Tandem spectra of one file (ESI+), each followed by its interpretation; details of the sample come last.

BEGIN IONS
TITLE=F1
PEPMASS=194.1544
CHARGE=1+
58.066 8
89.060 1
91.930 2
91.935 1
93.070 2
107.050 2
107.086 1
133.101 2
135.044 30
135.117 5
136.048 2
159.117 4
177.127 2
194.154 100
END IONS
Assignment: C12H20NO+; most likely C12H19NO as [M+H]+. No structure assigned. It comes off at 227 s.

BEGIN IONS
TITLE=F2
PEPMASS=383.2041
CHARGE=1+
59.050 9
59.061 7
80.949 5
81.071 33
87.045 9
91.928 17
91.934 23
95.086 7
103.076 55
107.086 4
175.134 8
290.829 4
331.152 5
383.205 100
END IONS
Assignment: Best ion formula, uncertain: C18H32NaO7+. Another ion of the same compound would help confirm this. Confidence 0.55. It comes off at 227 s.
Assigned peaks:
- m/z 59.050 C3H7O+
- m/z 81.071 C6H9+
- m/z 87.045 C4H7O2+
- m/z 95.086 C7H11+
- m/z 103.076 C5H11O2+
- m/z 107.086 C8H11+
- m/z 175.134 C9H19O3+
- m/z 383.205 C18H32NaO7+ (precursor)

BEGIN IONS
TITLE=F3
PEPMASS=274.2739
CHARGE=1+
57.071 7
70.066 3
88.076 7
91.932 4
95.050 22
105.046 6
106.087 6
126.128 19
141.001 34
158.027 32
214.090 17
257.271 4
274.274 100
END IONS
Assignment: The ion is C16H36NO2+. It comes off at 228 s.

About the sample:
Sample origin: Homo sapiens
Instrument: Q-Exactive
Preparation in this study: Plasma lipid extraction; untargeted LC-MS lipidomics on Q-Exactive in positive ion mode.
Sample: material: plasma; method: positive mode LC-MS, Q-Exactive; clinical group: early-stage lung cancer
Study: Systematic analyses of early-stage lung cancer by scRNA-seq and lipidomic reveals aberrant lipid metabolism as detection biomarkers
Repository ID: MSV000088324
